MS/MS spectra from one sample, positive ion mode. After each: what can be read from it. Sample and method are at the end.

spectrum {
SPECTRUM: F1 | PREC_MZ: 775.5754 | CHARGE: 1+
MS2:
84.081(1000) [C5H10N+]
86.060(164) [C4H8NO+]
129.103(236) [C6H13N2O+]
278.823(161)
}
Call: C36H75N10O8+; most likely C18H37N5O4 as [2M+H]+. No structure assigned. This ion alone may not settle the call. Eluted at 946 s. Energy setting: 50.

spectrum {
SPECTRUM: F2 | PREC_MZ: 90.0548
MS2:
44.049(1000) [C2H6N+]
90.055(61) [C3H8NO2+ (precursor)]
}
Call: Tentatively Alanine, CC(N)C(=O)O (C3H7NO2, [M+H]+). Eluted at 946 s. Energy setting: 50.
Candidates for C3H7NO2 [M+H]+, with the chance of each: 0.51 Alanine, CC(N)C(=O)O; 0.13 Sarcosine, CNCC(=O)O; 0.36 not listed

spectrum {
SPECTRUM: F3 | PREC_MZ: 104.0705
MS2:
56.049(1000) [C3H6N+]
57.033(55) [C3H5O+]
58.065(120) [C3H8N+]
61.011(491)
69.033(43) [C4H5O+]
74.060(40) [C3H8NO+]
87.044(50) [C4H7O2+]
87.100(97)
104.071(61) [C4H10NO2+ (precursor)]
}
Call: C4H10NO2+; most likely C4H9NO2 as [M+H]+. No structure assigned. Eluted at 946 s. Energy setting: 50.
Candidates for C4H9NO2 [M+H]+, with the chance of each: 0.11 (3-aminooxetan-3-yl)methanol, NC1(CO)COC1; 0.89 not listed

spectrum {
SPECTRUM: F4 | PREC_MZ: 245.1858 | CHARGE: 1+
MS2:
69.070(76) [C5H9+]
70.065(171) [C4H8N+]
84.081(127) [C5H10N+]
86.096(1000) [C5H12N+]
181.096(48)
}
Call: Tentatively H-Leu-Ile-OH, CCC(C)C(NC(=O)C(N)CC(C)C)C(=O)O or a related isomer (C12H24N2O3, [M+H]+). Eluted at 946 s. Energy setting: 50.

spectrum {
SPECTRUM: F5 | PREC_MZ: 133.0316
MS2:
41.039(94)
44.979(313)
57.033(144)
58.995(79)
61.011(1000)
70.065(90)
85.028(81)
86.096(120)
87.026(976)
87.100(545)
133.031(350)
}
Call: Neutral losses: CH2O2 to 87.026. Low-mass fragments fit 85.028 C4H5O2+, 57.033 C3H5O+, 41.039 C3H5+. The spectrum may be mixed. Eluted at 946 s. Energy setting: 50.

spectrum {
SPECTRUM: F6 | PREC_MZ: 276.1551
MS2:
84.081(1000) [C5H10N+]
85.084(105)
130.087(70) [C6H12NO2+]
161.092(46) [C6H13N2O3+]
}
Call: Tentatively lysylglutamic acid, NCCCCC(N)C(=O)NC(CCC(=O)O)C(=O)O or a related isomer (C11H21N3O5, [M+H]+). Class: Carboxylic acids and derivatives. Eluted at 946 s. Energy setting: 50.
Candidates for C11H21N3O5 [M+H]+, with the chance of each: 0.51 lysylglutamic acid, NCCCCC(N)C(=O)NC(CCC(=O)O)C(=O)O; 0.03 gamma-Glutamyllysine, NCCCCC(NC(=O)CCC(N)C(=O)O)C(=O)O; 0.46 not listed

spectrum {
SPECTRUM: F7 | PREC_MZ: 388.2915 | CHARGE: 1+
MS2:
84.081(1000) [C5H10N+]
129.102(175) [C6H13N2O+]
260.197(61) [C12H26N3O3+]
}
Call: C18H38N5O4+; most likely C18H37N5O4 as [M+H]+. No structure assigned. Eluted at 947 s. Energy setting: 50.
Candidates for C18H37N5O4 [M+H]+, with the chance of each: 0.13 lysylleucyllysine, CC(C)CC(NC(=O)C(N)CCCCN)C(=O)NC(CCCCN)C(=O)O; 0.04 leucyllysyllysine, CC(C)CC(N)C(=O)NC(CCCCN)C(=O)NC(CCCCN)C(=O)O; 0.04 lysylisoleucyllysine, CCC(C)C(NC(=O)C(N)CCCCN)C(=O)NC(CCCCN)C(=O)O; 0.79 not listed

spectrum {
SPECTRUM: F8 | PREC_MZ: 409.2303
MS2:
70.065(988) [C4H8N+]
84.081(161) [C5H10N+]
110.071(1000) [C5H8N3+]
112.087(352) [C5H10N3+]
124.955(145)
156.076(258) [C6H10N3O2+]
161.087(154)
249.149(174)
312.178(379) [C12H22N7O3+]
391.474(171)
}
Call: C17H29N8O4+; most likely C17H28N8O4 as [M+H]+. No structure assigned. Eluted at 947 s. Energy setting: 50.
Candidates for C17H28N8O4 [M+H]+, with the chance of each: 0.16 NC(N)=NCCCC(NC(=O)C(Cc1cnc[nH]1)NC(=O)C1CCCN1)C(=O)O; 0.08 NC(N)=NCCCC(N)C(=O)NC(Cc1cnc[nH]1)C(=O)N1CCCC1C(=O)O; 0.76 not listed

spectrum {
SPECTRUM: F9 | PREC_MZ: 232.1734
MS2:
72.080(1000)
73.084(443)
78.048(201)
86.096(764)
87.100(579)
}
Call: Tentatively ValylIsoleucine, CCC(C)C(NC(=O)C(N)C(C)C)C(=O)O or a related isomer (C11H22N2O3, [M+H]+). What was isolated is the M+1 isotope of that ion. Eluted at 947 s. Energy setting: 50.

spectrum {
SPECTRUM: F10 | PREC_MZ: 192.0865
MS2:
56.049(420) [C3H6N+]
57.033(598) [C3H5O+]
104.071(405) [C4H10NO2+]
146.082(1000) [C6H12NO3+]
}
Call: C7H14NO5+; most likely C7H13NO5 as [M+H]+. No structure assigned. Class: Carboxylic acids and derivatives. Eluted at 947 s. Energy setting: 50.
Candidates for C7H13NO5 [M+H]+, with the chance of each: 0.10 CC(NC(C(=O)O)C(C)O)C(=O)O; 0.09 N-lactoylthreonine, CC(O)C(=O)NC(C(=O)O)C(C)O; 0.07 2-amino-4-(2-hydroxypropanoyloxy)butanoic acid, CC(O)C(=O)OCCC(N)C(=O)O; 0.04 2-amino-3-(2-hydroxypropanoyloxy)butanoic acid, CC(O)C(=O)OC(C)C(N)C(=O)O; 0.70 not listed

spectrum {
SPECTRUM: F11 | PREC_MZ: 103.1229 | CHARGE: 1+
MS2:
69.070(70)
86.096(1000) [C5H12N+]
}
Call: Likely Cadaverine, NCCCCCN (C5H14N2, [M+H]+). Class: Organonitrogen compounds. Eluted at 948 s. Energy setting: 50.
Candidates for C5H14N2 [M+H]+, with the chance of each: 0.75 Cadaverine, NCCCCCN; 0.25 not listed

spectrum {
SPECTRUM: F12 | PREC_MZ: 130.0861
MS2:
70.065(40) [C4H8N+]
84.044(292) [C4H6NO+]
84.081(1000) [C5H10N+]
130.086(238) [C6H12NO2+ (precursor)]
}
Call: Tentatively Pipecolic acid, O=C(O)C1CCCCN1 (C6H11NO2, [M+H]+). Class: Carboxylic acids and derivatives. Eluted at 948 s. Energy setting: 50.
Candidates for C6H11NO2 [M+H]+, with the chance of each: 0.70 Pipecolic acid, O=C(O)C1CCCCN1; 0.30 not listed

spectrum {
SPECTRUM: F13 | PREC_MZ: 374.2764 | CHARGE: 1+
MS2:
72.081(127) [C4H10N+]
84.081(1000) [C5H10N+]
129.102(403) [C6H13N2O+]
130.086(104) [C6H12NO2+]
147.113(116) [C6H15N2O2+]
183.148(56)
246.181(76) [C11H24N3O3+]
}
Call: Tentatively lysylvalyllysine, CC(C)C(NC(=O)C(N)CCCCN)C(=O)NC(CCCCN)C(=O)O or a related isomer (C17H35N5O4, [M+H]+). Class: Polypeptides. Eluted at 948 s. Energy setting: 50.
Candidates for C17H35N5O4 [M+H]+, with the chance of each: 0.52 lysylvalyllysine, CC(C)C(NC(=O)C(N)CCCCN)C(=O)NC(CCCCN)C(=O)O; 0.48 not listed

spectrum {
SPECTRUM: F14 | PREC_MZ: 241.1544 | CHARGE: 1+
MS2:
70.065(447) [C4H8N+]
82.065(1000) [C5H8N+]
84.081(351) [C5H10N+]
}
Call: C12H21N2O3+; most likely C12H20N2O3 as [M+H]+. No structure assigned. Class: Carboxylic acids and derivatives. Eluted at 948 s. Energy setting: 50.

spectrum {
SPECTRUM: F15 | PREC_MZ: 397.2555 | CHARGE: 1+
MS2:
61.910(89)
83.060(102) [C4H7N2+]
84.081(1000) [C5H10N+]
110.071(941) [C5H8N3+]
129.103(269) [C6H13N2O+]
156.077(764) [C6H10N3O2+]
207.877(93)
290.275(105)
341.417(95)
}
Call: Tentatively CC(C)CC(NC(=O)C(N)CCCCN)C(=O)NC(Cc1cnc[nH]1)C(=O)O or a related isomer (C18H32N6O4, [M+H]+). Class: Polypeptides. Eluted at 949 s. Energy setting: 50.
Candidates for C18H32N6O4 [M+H]+, with the chance of each: 0.08 CC(C)CC(NC(=O)C(N)CCCCN)C(=O)NC(Cc1cnc[nH]1)C(=O)O; 0.08 CCC(C)C(NC(=O)C(N)CCCCN)C(=O)NC(Cc1cnc[nH]1)C(=O)O; 0.84 not listed

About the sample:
Species: Escherichia coli
Mass spectrometer: Thermo Orbitrap Exploris 240
Strain: clinical isolate
Time: 4 h
Dose: 4x MIC
Material: culture supernatant
Dataset: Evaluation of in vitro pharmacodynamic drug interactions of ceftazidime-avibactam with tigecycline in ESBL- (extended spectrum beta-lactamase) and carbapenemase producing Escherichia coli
